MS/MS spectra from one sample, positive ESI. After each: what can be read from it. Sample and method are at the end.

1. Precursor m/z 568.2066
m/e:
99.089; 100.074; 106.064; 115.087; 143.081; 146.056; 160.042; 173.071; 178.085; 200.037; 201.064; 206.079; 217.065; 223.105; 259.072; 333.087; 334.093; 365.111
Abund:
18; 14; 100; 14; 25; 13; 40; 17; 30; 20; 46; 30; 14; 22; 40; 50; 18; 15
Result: Tentative composition C24H34N5O9S+. Estimated probability 0.55. Eluted at 236 s.
Peaks:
100.074: C5H10NO+
106.064: C7H8N+
115.087: C5H11N2O+
143.081: C6H11N2O2+
146.056: C4H8N3O3+
160.042: C6H10NO2S+
173.071: C10H9N2O+
178.085: C10H12NO2+

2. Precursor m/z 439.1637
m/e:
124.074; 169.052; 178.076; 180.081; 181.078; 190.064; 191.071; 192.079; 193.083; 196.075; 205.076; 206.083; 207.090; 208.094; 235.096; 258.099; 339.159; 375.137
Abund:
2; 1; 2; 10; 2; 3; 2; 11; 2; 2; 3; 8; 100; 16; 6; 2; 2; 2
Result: Tentatively CC(O)CCc1nc(Cl)c(CO)n1Cc1ccc(-c2ccccc2-c2nn[nH]n2)cc1 or a related isomer (C22H23ClN6O2, [M+H]+). Estimated probability 0.52. Eluted at 237 s.
Peaks:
180.081: C13H10N+
Chance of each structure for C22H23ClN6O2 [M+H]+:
CC(O)CCc1nc(Cl)c(CO)n1Cc1ccc(-c2ccccc2-c2nn[nH]n2)cc1, p=0.41
CCCC(O)c1nc(Cl)c(CO)n1Cc1ccc(-c2ccccc2-c2nn[nH]n2)cc1, p=0.06
none of these, p=0.53

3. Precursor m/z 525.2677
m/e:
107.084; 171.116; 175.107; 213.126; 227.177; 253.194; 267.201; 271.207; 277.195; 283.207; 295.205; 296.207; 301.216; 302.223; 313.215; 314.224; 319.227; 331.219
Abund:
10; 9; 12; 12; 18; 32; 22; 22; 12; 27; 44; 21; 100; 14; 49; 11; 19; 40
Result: Ion C27H41O10+, likely [M+H]+ of C27H40O10; structure open. Estimated probability 0.76. Eluted at 242 s.
Peaks:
107.084: C8H11+
171.116: C13H15+
213.126: C15H17O+
227.177: C17H23+
253.194: C19H25+
277.195: C21H25+
295.205: C21H27O+
301.216: C20H29O2+
313.215: C21H29O2+
Chance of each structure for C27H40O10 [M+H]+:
CC12CC(=O)C3C(CCC4CC(O)CCC43C)C1CCC2C(=O)COC1OC(C(=O)O)C(O)C(O)C1O, p=0.08
CC12CC(=O)C3C(CCC4CC(OC5OC(C(=O)O)C(O)C(O)C5O)CCC43C)C1CCC2C(=O)CO, p=0.07
CC12CCC(=O)CC1CCC1C2CCC2(C)C1CCC2(O)C(=O)COC1OC(C(=O)O)C(O)C(O)C1O (in silico), p=0.03
none of these, p=0.82

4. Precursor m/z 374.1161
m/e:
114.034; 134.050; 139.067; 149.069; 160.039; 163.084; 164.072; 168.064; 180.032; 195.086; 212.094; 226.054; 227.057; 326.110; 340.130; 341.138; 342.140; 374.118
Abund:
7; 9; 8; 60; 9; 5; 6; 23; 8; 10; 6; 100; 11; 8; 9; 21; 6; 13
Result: [M+H]+ of C18H19N3O4S, probably COC(=O)c1cnc(CSc2nc3ccc(OC)cc3[nH]2)c(C)c1OC. Likely class: Benzimidazoles. Estimated probability 0.72. Eluted at 246 s.
Peaks:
149.069: C8H9N2O+ (piece *c1nc2ccc(OC)cc2[nH]1)
160.039: C9H6NO2+
164.072: C6H14NO2S+
168.064: C8H10NO3+
180.032: C5H10NO4S+ (C13H10N2 lost)
326.110: C17H16N3O4+ (CH4S lost)
374.118: C18H20N3O4S+ precursor
Chance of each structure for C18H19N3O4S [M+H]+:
COC(=O)c1cnc(CSc2nc3ccc(OC)cc3[nH]2)c(C)c1OC, p=0.72
none of these, p=0.28

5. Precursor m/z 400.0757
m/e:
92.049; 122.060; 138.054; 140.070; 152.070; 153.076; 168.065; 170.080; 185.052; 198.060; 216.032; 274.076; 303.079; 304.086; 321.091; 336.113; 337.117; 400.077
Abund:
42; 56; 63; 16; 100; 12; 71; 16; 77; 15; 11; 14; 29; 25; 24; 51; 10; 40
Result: [M+H]+ of C16H15F2N3O5S, probably COc1ccnc(CS(=O)(=O)c2nc3ccc(OC(F)F)cc3[nH]2)c1OC. Likely class: Benzimidazoles. Estimated probability 0.80. Eluted at 248 s.
Peaks:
138.054: C7H8NO2+ (piece *c1nccc(OC)c1OC)
185.052: C8H7F2N2O+ (piece *c1nc2ccc(OC(F)F)cc2[nH]1)
274.076: C14H10F2N3O+ (C2H6O4S lost)
304.086: C15H12F2N3O2+ (CH4O3S lost)
336.113: C16H16F2N3O3+ (O2S lost)
400.077: C16H16F2N3O5S+ precursor
Chance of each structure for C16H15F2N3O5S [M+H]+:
COc1ccnc(CS(=O)(=O)c2nc3ccc(OC(F)F)cc3[nH]2)c1OC, p=0.80
none of these, p=0.20

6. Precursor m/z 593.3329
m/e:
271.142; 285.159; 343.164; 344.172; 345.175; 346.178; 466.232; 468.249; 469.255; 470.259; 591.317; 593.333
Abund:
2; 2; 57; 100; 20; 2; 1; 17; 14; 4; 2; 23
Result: Ion C33H45N4O6+, likely [M+H]+ of C33H44N4O6; structure open. Likely class: Tetrapyrroles and derivatives. Estimated probability 0.74. Eluted at 249 s.
Peaks:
343.164: C19H23N2O4+
344.172: C22H22N3O+
469.255: C28H37O6+ (C5H8N4 lost)
593.333: C33H45N4O6+ precursor
Chance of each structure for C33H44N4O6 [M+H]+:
CCC1=C(C)C(Cc2[nH]c(C=C3N=C(CC4NC(=O)C(C)C4CC)C(C)=C3CCC(=O)O)c(CCC(=O)O)c2C)NC1=O (in silico), p=0.16
none of these, p=0.84

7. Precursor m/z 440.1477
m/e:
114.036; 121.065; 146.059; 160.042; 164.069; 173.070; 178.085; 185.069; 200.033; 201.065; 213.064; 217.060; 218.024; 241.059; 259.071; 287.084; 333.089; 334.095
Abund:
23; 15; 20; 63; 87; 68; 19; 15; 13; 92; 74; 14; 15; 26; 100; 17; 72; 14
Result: By mass alone: 121.065 C8H9O+. Candidate ion formulas, none certain: C19H26N3O7S+ (score 0.28, explains 100%). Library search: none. Eluted at 249 s.

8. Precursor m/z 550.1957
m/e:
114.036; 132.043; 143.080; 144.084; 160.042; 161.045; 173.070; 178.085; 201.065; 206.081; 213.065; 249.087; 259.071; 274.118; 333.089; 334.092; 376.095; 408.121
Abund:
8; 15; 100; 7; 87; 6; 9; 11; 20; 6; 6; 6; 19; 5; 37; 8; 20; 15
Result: Tentatively CCN1CCN(C(=O)NC(C(=O)NC(C(=O)OC)C2NC(C(=O)O)C(C)(C)S2)c2ccccc2)C(=O)C1=O or a related isomer (C24H31N5O8S, [M+H]+). Likely class: Carboxylic acids and derivatives. Estimated probability 0.64. Eluted at 252 s.
Peaks:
114.036: C5H8NS+
132.043: C8H6NO+
143.080: C6H11N2O2+
160.042: C6H10NO2S+
173.070: C10H9N2O+
178.085: C10H12NO2+
206.081: C11H12NO3+
Chance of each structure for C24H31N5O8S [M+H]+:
CCN1CCN(C(=O)NC(C(=O)NC(C(=O)OC)C2NC(C(=O)O)C(C)(C)S2)c2ccccc2)C(=O)C1=O, p=0.64
none of these, p=0.36

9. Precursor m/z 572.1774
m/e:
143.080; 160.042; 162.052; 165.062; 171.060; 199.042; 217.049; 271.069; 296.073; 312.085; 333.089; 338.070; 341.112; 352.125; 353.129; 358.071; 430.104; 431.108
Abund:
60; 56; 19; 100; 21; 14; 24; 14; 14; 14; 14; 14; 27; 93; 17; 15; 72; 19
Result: Tentatively CCN1CCN(C(=O)NC(C(=O)NC(C(=O)OC)C2NC(C(=O)O)C(C)(C)S2)c2ccccc2)C(=O)C1=O or a related isomer (C24H31N5O8S, [M+Na]+). Estimated probability 0.54. Eluted at 253 s.
Peaks:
143.080: C6H11N2O2+
162.052: C7H9NNaO2+
171.060: C3H11N2O6+
Chance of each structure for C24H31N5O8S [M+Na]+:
CCN1CCN(C(=O)NC(C(=O)NC(C(=O)OC)C2NC(C(=O)O)C(C)(C)S2)c2ccccc2)C(=O)C1=O, p=0.54
none of these, p=0.46

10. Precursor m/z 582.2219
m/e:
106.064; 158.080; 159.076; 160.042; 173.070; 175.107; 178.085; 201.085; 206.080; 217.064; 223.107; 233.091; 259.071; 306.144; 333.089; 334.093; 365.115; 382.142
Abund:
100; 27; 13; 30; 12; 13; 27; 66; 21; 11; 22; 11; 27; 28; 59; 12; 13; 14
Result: Tentative composition C25H36N5O9S+. Estimated probability 0.69. Eluted at 253 s.
Peaks:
106.064: C7H8N+
158.080: C7H12NO3+
159.076: C6H11N2O3+
160.042: C6H10NO2S+
173.070: C10H9N2O+
175.107: C7H15N2O3+
178.085: C10H12NO2+
201.085: C8H13N2O4+
206.080: C11H12NO3+
223.107: C11H15N2O3+
233.091: C12H13N2O3+
365.115: C17H21N2O5S+

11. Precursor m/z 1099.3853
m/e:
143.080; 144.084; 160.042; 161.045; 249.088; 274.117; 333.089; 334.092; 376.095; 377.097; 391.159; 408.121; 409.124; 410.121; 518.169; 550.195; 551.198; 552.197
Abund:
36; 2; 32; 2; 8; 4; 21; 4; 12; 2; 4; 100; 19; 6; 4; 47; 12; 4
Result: Tentative composition C48H63N10O16S2+. Estimated probability 0.73. Eluted at 254 s.
Peaks:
143.080: C6H11N2O2+
160.042: C6H10NO2S+
Chance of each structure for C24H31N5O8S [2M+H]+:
CCN1CCN(C(=O)NC(C(=O)NC(C(=O)OC)C2NC(C(=O)O)C(C)(C)S2)c2ccccc2)C(=O)C1=O, p=0.30
none of these, p=0.70

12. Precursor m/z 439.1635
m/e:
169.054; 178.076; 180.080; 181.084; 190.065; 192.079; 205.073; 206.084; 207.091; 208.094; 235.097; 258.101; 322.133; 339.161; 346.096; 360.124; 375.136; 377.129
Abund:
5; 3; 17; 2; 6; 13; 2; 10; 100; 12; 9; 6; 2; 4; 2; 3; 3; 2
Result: Tentatively CC(O)CCc1nc(Cl)c(CO)n1Cc1ccc(-c2ccccc2-c2nn[nH]n2)cc1 or a related isomer (C22H23ClN6O2, [M+H]+). Estimated probability 0.52. Eluted at 262 s.
Peaks:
180.080: C13H10N+
190.065: C14H8N+
Chance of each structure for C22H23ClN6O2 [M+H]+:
CC(O)CCc1nc(Cl)c(CO)n1Cc1ccc(-c2ccccc2-c2nn[nH]n2)cc1, p=0.41
CCCC(O)c1nc(Cl)c(CO)n1Cc1ccc(-c2ccccc2-c2nn[nH]n2)cc1, p=0.06
none of these, p=0.53

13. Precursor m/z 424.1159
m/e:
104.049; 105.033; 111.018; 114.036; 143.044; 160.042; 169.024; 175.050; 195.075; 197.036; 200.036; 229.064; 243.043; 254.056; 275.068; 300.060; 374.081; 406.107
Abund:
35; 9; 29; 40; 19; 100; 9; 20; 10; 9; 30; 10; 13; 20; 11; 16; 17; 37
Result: Ion C18H22N3O7S+, likely [M+H]+ of C18H21N3O7S; structure open. Estimated probability 0.88. Eluted at 266 s.
Peaks:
104.049: C7H6N+
105.033: C7H5O+
111.018: C4H3N2O2+
114.036: C5H8NS+
143.044: C5H7N2O3+
160.042: C6H10NO2S+
169.024: C6H5N2O4+
175.050: C9H7N2O2+
195.075: C9H11N2O3+
200.036: C8H10NO3S+
275.068: C10H15N2O5S+ (C8H7NO2 lost)
300.060: C14H10N3O5+ (C4H12O2S lost)
406.107: C18H20N3O6S+ (H2O lost)

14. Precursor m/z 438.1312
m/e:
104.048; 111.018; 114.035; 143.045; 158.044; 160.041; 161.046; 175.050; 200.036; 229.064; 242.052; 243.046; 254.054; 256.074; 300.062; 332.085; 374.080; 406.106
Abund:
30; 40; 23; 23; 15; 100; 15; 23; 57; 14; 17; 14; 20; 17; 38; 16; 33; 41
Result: Ion C19H24N3O7S+, likely [M+H]+ of C19H23N3O7S; structure open. Estimated probability 0.87. Eluted at 274 s.
Peaks:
104.048: C7H6N+
111.018: C4H3N2O2+
143.045: C5H7N2O3+
158.044: C6H8NO4+
160.041: C6H10NO2S+
175.050: C9H7N2O2+
200.036: C8H10NO3S+
243.046: C14H11O2S+ (C5H13N3O5 lost)
254.054: C13H8N3O3+ (C6H16O4S lost)
300.062: C11H14N3O5S+ (C8H10O2 lost)
332.085: C15H14N3O6+ (C4H10OS lost)
374.080: C17H16N3O5S+ (C2H8O2 lost)
406.106: C18H20N3O6S+ (CH4O lost)

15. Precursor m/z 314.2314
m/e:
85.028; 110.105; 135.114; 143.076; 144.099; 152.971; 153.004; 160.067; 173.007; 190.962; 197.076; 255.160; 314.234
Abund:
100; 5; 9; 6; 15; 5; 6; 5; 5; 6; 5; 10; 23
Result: Composition C17H32NO4+; not identified further. This scan alone may not settle the call. Estimated probability 0.93. Eluted at 276 s.
Peaks:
85.028: C4H5O2+
314.234: C17H32NO4+ precursor

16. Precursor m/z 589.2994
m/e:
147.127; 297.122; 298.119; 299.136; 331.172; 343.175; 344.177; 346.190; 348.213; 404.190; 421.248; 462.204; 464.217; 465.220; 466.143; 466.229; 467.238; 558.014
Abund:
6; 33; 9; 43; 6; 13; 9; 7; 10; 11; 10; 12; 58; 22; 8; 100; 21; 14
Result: Ion C33H41N4O6+, likely [M+H]+ of C33H40N4O6; structure open. Likely class: Tetrapyrroles and derivatives. Estimated probability 0.73. Eluted at 278 s.
Peaks:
297.122: C17H17N2O3+
299.136: C17H19N2O3+
343.175: C18H23N4O3+
344.177: C15H26N3O6+
346.190: C22H24N3O+
462.204: C31H28NO3+ (C2H13N3O3 lost)
466.229: C26H32N3O5+ (C7H9NO lost)
Chance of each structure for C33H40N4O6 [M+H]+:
CCC1=C(C)C(C=c2[nH]c(=Cc3[nH]c(CC4NC(=O)C(C)=C4CC)c(C)c3CCC(=O)O)c(CCC(=O)O)c2C)=NC1=O, p=0.44
none of these, p=0.56

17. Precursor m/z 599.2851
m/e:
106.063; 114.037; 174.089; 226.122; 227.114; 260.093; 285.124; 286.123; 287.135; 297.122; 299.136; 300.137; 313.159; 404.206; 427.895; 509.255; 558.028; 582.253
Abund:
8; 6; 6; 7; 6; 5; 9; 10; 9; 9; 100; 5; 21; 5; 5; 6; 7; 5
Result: Tentative composition C34H39N4O6+. Estimated probability 0.88. Eluted at 281 s.
Peaks:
106.063: C7H8N+
226.122: C15H16NO+
227.114: C9H15N4O3+
286.123: C20H16NO+
297.122: C17H17N2O3+
299.136: C17H19N2O3+
313.159: C23H21O+
509.255: C31H33N4O3+ (C3H6O3 lost)
582.253: C34H36N3O6+ (NH3 lost)
Chance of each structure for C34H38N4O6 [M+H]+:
CN1CCC23c4c5ccc(O)c4OC2C(=NN=C2CCC4(O)C6Cc7ccc(O)c8c7C4(CCN6C)C2O8)CCC3(O)C1C5, p=0.18
C=CC1=C(C)C(=O)NC1=Cc1[nH]c(Cc2[nH]c(C=C3NC(=O)C(C)=C3C=C)c(C)c2CCC(=O)OC)c(CCC(=O)O)c1C, p=0.07
C=CC1=C(C)C(=Cc2[nH]c(CC3=C(CCCC(=O)O)C4(C)CC=C5C(=CC4=N3)NC(=O)C5C)c(CCC(=O)O)c2C)NC1=O (in silico), p=0.04
C=CC1=C(C)C(=Cc2[nH]c(Cc3[nH]c(C=C4NC(=O)C(C)=C4C=C)c(C)c3CCC(=O)OC)c(CCC(=O)O)c2C)NC1=O, p=0.04
none of these, p=0.67

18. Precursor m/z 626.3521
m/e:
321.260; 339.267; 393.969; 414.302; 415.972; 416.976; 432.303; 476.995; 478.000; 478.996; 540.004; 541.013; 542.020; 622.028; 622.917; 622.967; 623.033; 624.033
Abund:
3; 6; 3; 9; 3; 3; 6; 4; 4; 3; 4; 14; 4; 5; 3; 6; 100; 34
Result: Composition C32H52NO11+; not identified further. Some main peaks are unassigned, so the spectrum may be mixed. Eluted at 293 s.

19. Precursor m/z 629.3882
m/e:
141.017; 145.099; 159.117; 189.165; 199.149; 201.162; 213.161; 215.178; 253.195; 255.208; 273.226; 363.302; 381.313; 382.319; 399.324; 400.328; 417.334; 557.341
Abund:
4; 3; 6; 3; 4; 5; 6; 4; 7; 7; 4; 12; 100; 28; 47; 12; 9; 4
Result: Ion C33H57O11+, likely [M+H]+ of C33H56O11; structure open. Some main peaks are unassigned, so the spectrum may be mixed. Eluted at 296 s.

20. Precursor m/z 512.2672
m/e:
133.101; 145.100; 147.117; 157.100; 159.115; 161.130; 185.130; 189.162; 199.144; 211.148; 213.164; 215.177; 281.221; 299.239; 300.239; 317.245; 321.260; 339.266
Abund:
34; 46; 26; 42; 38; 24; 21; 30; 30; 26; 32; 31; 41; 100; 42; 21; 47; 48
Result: By mass alone: 157.100 C12H13+, 147.117 C11H15+, 145.100 C11H13+, 133.101 C10H13+. Formula: undetermined. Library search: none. Eluted at 297 s.

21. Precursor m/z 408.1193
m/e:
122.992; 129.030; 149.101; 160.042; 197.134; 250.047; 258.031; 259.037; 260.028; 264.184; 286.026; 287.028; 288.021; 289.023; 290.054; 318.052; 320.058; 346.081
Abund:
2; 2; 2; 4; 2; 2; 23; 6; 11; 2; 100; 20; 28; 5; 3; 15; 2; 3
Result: Tentative composition C20H23ClNO6+. Eluted at 299 s.

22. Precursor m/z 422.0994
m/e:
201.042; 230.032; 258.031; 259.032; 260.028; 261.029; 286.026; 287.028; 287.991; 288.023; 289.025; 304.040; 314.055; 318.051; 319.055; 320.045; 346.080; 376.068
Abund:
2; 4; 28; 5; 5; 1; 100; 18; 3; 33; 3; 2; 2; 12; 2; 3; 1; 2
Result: [M+H]+ of C20H20ClNO7, probably O-Des[2-aminoethyl]-O-carboxymethyl dehydroamlodipine, CCOC(=O)c1c(COCC(=O)O)nc(C)c(C(=O)OC)c1-c1ccccc1Cl. Likely class: Benzene and substituted derivatives. Estimated probability 0.88. Eluted at 302 s.
Peaks:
258.031: C14H9ClNO2+ (C6H12O5 lost)
286.026: C15H9ClNO3+ (C5H12O4 lost)
288.023: C11H11ClNO6+ (C9H10O lost)
318.051: C16H13ClNO4+ (C4H8O3 lost)
Chance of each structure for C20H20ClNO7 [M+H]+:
O-Des[2-aminoethyl]-O-carboxymethyl dehydroamlodipine, CCOC(=O)c1c(COCC(=O)O)nc(C)c(C(=O)OC)c1-c1ccccc1Cl, p=0.88
none of these, p=0.12

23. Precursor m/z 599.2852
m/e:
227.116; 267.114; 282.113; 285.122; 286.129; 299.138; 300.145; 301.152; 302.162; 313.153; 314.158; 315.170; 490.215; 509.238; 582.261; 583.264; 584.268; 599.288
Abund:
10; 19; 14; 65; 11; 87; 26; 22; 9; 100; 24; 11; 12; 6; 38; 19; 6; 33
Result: Tentatively C=CC1=C(C)C(=Cc2[nH]c(Cc3[nH]c(C=C4NC(=O)C(C)=C4C=C)c(C)c3CCC(=O)O)c(CCC(=O)OC)c2C)NC1=O or a related isomer (C34H38N4O6, [M+H]+). Likely class: Tetrapyrroles and derivatives. Estimated probability 0.51. Eluted at 306 s.
Peaks:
227.116: C14H15N2O+
267.114: C21H15+
285.122: C16H17N2O3+
299.138: C17H19N2O3+
301.152: C17H21N2O3+
302.162: C20H20N3+
313.153: C18H21N2O3+
582.261: C34H36N3O6+ (NH3 lost)
599.288: C34H39N4O6+ precursor
Chance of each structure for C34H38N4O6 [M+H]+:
C=CC1=C(C)C(=Cc2[nH]c(Cc3[nH]c(C=C4NC(=O)C(C)=C4C=C)c(C)c3CCC(=O)O)c(CCC(=O)OC)c2C)NC1=O, p=0.10
C=CC1=C(C)C(=O)NC1=Cc1[nH]c(Cc2[nH]c(C=C3NC(=O)C(C)=C3C=C)c(C)c2CCC(=O)OC)c(CCC(=O)O)c1C, p=0.04
none of these, p=0.86

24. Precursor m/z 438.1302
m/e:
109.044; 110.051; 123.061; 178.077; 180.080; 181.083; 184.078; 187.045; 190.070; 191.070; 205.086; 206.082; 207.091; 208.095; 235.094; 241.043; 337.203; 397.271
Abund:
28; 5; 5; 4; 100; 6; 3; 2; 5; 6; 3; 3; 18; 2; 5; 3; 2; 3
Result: Tentatively CC(OC1OCCNC1c1ccc(F)cc1)c1cc(C(F)(F)F)cc(C(F)(F)F)c1 (C20H18F7NO2, [M+H]+). Estimated probability 0.57. Eluted at 314 s.
Peaks:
235.094: C11H14F3O2+
Chance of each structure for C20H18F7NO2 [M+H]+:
CC(OC1OCCNC1c1ccc(F)cc1)c1cc(C(F)(F)F)cc(C(F)(F)F)c1, p=0.57
none of these, p=0.43

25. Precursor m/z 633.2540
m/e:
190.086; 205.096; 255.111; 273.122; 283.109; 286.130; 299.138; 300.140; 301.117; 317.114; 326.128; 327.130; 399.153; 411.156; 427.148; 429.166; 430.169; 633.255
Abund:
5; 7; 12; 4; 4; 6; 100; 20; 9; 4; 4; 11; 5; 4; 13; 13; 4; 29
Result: Tentative composition C33H37N4O9+. Estimated probability 0.66. Eluted at 314 s.
Peaks:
190.086: C11H12NO2+
205.096: C11H13N2O2+
255.111: C15H15N2O2+
283.109: C21H15O+
299.138: C17H19N2O3+
301.117: C16H17N2O4+
326.128: C21H16N3O+
633.255: C33H37N4O9+ precursor

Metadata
Sample origin: Homo sapiens
Instrument: maXis
Study design: Plasma from patients with Staphylococcus aureus infection was profiled by untargeted LC-MS/MS to find infection biomarkers.
Sample: material: plasma
Project: S aureus infection biomarkers
MassIVE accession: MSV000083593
